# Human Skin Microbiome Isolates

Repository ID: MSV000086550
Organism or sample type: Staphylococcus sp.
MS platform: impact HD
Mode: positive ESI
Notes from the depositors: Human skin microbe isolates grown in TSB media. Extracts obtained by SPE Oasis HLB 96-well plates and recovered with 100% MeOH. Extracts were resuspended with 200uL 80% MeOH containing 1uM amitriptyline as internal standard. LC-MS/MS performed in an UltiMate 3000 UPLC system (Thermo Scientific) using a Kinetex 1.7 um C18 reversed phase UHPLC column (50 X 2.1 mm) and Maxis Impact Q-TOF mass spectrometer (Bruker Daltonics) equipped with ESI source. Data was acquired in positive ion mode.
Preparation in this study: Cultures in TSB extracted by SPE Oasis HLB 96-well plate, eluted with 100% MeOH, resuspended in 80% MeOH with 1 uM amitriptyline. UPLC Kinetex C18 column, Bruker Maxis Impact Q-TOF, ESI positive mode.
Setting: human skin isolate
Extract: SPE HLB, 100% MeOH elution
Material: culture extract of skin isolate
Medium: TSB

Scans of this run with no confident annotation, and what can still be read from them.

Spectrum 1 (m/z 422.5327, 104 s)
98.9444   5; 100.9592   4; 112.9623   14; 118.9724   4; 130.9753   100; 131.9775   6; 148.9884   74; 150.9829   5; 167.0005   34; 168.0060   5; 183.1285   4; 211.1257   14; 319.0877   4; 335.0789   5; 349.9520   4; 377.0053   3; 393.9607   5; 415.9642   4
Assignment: Likely inorganic or metal-containing ion. (p = 0.80)

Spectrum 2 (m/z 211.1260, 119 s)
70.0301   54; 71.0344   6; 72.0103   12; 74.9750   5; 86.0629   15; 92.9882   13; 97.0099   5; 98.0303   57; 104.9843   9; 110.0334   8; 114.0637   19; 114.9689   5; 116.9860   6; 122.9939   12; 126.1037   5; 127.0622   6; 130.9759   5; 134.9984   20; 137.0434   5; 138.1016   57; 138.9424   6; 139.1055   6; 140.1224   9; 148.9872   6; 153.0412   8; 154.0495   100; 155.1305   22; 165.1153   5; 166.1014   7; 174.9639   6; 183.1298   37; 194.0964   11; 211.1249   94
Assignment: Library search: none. No formula scored well. Neutral losses: CO to 183.1298.

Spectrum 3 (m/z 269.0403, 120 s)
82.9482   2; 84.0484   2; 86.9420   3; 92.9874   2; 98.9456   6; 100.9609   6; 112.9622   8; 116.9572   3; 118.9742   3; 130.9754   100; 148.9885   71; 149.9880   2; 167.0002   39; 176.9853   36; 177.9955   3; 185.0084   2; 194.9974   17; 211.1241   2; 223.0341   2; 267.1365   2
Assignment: Likely inorganic or metal-containing ion. (p = 0.80)

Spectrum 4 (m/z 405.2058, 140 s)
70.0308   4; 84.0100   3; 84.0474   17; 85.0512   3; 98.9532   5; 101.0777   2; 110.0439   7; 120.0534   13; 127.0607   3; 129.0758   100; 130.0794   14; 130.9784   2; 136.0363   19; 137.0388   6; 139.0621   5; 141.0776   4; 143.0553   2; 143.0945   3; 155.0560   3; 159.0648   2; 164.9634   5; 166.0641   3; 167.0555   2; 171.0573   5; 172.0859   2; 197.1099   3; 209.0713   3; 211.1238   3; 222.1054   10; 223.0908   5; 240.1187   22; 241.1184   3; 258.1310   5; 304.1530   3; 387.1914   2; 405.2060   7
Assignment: Likely magnesium adduct ion: MgC14H34N2O8Na+. (p = 0.58)

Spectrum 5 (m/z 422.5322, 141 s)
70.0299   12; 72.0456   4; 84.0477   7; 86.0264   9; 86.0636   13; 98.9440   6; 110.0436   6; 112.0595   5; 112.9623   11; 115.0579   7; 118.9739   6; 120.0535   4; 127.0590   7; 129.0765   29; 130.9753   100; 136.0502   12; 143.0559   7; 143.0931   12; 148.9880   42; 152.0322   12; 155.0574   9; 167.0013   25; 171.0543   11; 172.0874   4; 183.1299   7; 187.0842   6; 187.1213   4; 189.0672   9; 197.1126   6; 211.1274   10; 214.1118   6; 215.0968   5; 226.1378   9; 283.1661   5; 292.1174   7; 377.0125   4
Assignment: Likely inorganic or metal-containing ion. This scan alone may not settle the call. (p = 0.78)

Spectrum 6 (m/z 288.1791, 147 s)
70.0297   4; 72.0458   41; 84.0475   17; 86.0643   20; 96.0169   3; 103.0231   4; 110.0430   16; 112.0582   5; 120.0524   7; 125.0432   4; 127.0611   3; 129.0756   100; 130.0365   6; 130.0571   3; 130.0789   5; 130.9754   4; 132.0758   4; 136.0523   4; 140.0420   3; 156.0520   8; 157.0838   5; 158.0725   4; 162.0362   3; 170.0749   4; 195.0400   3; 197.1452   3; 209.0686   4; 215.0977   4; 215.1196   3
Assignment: Likely magnesium adduct ion: MgC13H28O5+. (p = 0.64)

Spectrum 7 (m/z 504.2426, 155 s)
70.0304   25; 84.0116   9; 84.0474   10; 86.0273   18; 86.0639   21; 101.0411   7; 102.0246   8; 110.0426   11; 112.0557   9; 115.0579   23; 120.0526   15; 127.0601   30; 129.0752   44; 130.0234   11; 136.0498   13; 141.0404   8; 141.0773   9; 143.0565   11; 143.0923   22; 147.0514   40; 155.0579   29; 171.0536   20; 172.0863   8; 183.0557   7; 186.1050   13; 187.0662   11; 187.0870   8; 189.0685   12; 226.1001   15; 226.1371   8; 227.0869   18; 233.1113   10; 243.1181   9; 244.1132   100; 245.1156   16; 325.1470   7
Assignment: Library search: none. No formula scored well. By mass alone: 143.0923 C5H11N4O+, 141.0773 C5H9N4O+.

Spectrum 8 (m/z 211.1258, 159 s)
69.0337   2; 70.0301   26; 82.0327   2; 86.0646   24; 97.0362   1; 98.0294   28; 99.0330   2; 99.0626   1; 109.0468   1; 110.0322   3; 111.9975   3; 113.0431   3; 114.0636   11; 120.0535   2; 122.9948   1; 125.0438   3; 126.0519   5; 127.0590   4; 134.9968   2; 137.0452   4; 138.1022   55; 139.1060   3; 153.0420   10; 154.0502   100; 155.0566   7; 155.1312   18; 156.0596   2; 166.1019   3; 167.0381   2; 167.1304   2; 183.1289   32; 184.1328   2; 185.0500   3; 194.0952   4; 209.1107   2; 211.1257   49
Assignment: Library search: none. No formula scored well.

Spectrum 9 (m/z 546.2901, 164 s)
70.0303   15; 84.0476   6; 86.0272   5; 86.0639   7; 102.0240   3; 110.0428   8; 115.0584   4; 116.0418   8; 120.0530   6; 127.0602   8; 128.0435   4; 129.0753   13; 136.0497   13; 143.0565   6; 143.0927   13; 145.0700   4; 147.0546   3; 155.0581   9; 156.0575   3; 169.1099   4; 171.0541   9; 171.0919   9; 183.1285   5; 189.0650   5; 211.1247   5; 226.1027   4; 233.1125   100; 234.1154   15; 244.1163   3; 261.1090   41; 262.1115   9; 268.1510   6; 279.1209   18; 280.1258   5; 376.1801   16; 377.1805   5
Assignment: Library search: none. No formula scored well. By mass alone: 171.0919 C11H11N2+, 143.0927 C5H11N4O+.

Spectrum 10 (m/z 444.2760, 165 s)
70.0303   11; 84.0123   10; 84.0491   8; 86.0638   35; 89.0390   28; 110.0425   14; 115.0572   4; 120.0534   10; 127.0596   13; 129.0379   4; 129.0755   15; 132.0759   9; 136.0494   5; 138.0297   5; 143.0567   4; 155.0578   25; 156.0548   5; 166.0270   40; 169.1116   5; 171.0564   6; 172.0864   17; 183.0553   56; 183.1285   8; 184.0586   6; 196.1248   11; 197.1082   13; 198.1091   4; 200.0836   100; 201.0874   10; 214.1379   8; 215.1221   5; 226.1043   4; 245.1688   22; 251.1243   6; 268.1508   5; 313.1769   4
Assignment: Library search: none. No formula scored well. By mass alone: 172.0864 C10H10N3+, 89.0390 C7H5+.

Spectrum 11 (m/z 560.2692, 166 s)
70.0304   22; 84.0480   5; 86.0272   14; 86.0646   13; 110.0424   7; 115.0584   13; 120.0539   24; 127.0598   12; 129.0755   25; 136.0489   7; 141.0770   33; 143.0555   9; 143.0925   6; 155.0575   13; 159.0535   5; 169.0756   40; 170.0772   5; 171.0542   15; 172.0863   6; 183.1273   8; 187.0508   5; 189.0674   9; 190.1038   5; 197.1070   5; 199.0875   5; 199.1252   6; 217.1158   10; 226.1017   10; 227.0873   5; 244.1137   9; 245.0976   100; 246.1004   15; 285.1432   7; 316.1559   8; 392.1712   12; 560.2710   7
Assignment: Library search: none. No formula scored well. By mass alone: 143.0925 C5H11N4O+, 141.0770 C5H9N4O+.

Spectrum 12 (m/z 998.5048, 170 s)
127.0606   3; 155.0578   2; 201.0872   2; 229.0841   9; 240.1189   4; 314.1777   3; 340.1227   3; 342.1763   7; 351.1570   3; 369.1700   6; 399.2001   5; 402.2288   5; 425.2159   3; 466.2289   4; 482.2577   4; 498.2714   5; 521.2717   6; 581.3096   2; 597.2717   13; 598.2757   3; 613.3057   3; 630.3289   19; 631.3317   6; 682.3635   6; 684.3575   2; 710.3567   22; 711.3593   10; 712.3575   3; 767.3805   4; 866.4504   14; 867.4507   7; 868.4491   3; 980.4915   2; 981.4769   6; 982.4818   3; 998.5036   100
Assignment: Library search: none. No formula scored well. Neutral losses: NH3 to 981.4769, H2O to 980.4915.

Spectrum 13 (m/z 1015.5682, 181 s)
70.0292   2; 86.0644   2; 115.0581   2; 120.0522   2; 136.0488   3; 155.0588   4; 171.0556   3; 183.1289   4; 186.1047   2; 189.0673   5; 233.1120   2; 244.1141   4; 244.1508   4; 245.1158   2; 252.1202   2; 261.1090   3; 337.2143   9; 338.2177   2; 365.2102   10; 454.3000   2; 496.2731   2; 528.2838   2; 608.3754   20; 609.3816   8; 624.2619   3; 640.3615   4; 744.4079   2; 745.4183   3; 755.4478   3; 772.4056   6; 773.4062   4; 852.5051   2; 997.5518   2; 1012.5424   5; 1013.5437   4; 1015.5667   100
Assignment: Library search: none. No formula scored well. By mass alone: 70.0292 C3H4NO+.

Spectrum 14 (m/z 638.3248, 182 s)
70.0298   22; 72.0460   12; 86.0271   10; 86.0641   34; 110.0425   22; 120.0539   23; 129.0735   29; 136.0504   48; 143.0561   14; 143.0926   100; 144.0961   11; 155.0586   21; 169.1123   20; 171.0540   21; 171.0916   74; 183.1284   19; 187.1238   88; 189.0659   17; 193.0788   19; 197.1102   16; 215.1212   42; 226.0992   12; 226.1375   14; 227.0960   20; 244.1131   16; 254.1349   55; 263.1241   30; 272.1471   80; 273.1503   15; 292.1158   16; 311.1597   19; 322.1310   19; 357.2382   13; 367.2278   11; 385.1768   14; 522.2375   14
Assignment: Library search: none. No formula scored well. By mass alone: 171.0916 C11H11N2+, 143.0926 C5H11N4O+.

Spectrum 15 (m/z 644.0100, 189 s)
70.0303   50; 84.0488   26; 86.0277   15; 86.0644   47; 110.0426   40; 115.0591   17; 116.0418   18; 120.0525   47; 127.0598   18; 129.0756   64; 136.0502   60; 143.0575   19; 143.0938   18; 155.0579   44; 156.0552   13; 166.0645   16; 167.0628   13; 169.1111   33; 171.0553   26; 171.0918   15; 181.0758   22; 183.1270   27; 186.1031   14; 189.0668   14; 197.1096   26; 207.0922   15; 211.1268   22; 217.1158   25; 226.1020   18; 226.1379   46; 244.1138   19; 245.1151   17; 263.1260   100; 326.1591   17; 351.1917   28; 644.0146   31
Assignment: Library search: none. No formula scored well. By mass alone: 171.0918 C11H11N2+, 156.0552 C9H6N3+.

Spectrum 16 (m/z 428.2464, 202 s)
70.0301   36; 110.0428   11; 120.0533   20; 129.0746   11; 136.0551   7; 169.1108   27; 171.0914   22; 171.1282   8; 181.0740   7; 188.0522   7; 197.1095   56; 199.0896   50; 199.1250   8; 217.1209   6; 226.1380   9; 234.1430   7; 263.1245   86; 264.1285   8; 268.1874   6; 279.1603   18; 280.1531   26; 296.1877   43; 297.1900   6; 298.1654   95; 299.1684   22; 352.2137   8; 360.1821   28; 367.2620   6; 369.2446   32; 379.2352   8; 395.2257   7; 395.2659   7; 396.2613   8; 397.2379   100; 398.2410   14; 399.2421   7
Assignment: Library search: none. No formula scored well. Neutral losses: C5H8 to 360.1821. By mass alone: 171.0914 C11H11N2+.
